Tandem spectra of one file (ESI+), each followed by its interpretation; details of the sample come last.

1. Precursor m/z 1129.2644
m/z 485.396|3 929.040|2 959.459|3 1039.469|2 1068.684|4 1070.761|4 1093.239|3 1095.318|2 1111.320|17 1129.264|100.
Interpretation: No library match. No confident formula. Neutral losses: 2 H2O to 1093.239. It comes off at 4669 s.

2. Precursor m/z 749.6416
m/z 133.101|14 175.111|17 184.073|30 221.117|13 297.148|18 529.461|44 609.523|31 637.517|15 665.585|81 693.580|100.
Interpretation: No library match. Ranked ion formulas (unconfirmed): C50H85O4+ (100% of fragment height). If right, neutral C50H84O4, [M+H]+. Assuming C50H85O4+: peaks explained: 693.580 C46H77O4+, 665.585 C45H77O3+, 637.517 C42H69O4+, 609.523 C41H69O3+, 529.461 C35H61O3+, 297.148 C19H21O3+, 221.117 C13H17O3+, 175.111 C12H15O+, 133.101 C10H13+. Neutral losses: C4H8 to 693.580. It comes off at 4088 s.

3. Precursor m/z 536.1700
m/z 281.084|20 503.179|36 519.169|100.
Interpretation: Reads as siloxane background ion. This scan alone may not settle the call. (p = 0.93). It comes off at 4771 s.

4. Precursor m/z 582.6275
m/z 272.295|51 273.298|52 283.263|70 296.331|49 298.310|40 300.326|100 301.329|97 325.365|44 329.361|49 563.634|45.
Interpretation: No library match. No confident formula. It comes off at 3975 s.

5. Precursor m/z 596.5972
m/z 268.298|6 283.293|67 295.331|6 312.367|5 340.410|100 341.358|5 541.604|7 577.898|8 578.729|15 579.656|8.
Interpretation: Tentative composition C38H78NO3+. It comes off at 3971 s.

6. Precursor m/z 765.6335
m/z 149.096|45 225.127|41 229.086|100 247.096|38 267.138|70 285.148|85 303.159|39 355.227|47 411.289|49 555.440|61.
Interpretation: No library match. No confident formula. It comes off at 4040 s.

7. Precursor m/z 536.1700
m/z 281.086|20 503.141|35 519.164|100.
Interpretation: Reads as siloxane background ion. This scan alone may not settle the call. (p = 0.93). It comes off at 5304 s.

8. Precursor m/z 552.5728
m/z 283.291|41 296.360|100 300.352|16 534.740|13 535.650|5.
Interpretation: Tentative composition C36H74NO2+. This scan alone may not settle the call. It comes off at 3922 s.

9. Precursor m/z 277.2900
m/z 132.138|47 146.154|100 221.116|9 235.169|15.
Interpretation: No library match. No confident formula. It comes off at 4841 s.

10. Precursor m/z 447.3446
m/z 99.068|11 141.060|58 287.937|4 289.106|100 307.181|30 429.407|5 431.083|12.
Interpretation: Tentative composition C28H47O4+. This scan alone may not settle the call. Some main peaks are unassigned, so the spectrum may be mixed. It comes off at 4043 s.

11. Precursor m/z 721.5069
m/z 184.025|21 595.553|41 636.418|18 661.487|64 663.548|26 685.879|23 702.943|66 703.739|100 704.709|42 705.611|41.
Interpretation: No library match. No confident formula. Neutral losses: C2H4O2 to 661.487. It comes off at 5122 s.

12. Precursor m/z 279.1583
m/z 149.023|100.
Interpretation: [M+H]+ of C16H22O4; a weak lead is Dibutyl phthalate, CCCCOC(=O)c1ccccc1C(=O)OCCCC or something close to it. Likely class: Benzene and substituted derivatives. (p = 0.52). It comes off at 4233 s.
Fragment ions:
- 149.023 C8H5O3+
Chance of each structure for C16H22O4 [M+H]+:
- Dibutyl phthalate, CCCCOC(=O)c1ccccc1C(=O)OCCCC: 0.52
- Diisobutyl phthalate, CC(C)COC(=O)c1ccccc1C(=O)OCC(C)C: 0.07
- MEHP, CCCCC(CC)COC(=O)c1ccccc1C(=O)O: 0.05
- not listed: 0.36

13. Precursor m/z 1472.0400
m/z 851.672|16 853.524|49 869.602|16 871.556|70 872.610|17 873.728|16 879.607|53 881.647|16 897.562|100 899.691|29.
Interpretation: Tentative composition C81H150NO17P2+. What was isolated is the M+1 isotope of that ion. It comes off at 3947 s.

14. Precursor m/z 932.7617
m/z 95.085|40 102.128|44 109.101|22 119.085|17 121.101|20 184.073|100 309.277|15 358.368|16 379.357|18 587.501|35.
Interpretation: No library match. No confident formula. Fragments with one fitting formula: 121.101 C9H13+, 119.085 C9H11+, 109.101 C8H13+, 102.128 C6H16N+, 95.085 C7H11+. It comes off at 4126 s.

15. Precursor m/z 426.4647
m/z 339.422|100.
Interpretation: Ion formula C28H60NO+; adduct and structure open. This scan alone may not settle the call. It comes off at 4054 s.

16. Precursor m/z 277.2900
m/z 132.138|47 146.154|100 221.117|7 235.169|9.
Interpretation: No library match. No confident formula. It comes off at 5103 s.

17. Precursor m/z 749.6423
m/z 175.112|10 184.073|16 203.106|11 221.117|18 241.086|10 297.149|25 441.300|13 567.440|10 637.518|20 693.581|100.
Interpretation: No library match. Ranked ion formulas (unconfirmed): C50H85O4+ (100% of fragment height). Neutral losses: C4H8 to 693.581. It comes off at 4154 s.

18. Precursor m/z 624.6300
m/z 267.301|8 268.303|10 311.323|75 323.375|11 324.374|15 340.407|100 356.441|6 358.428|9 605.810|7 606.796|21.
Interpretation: Ion formula C40H82NO3+; adduct and structure open. This scan alone may not settle the call. It comes off at 4024 s.

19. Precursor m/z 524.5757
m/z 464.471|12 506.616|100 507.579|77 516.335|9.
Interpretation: Tentative composition C35H74NO+. It comes off at 4800 s.

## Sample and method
Source: Homo sapiens
MS platform: LTQ Orbitrap Velos
Treatment: mock infection (control)
Material: primary lung fibroblasts
Time: 36 h
Method: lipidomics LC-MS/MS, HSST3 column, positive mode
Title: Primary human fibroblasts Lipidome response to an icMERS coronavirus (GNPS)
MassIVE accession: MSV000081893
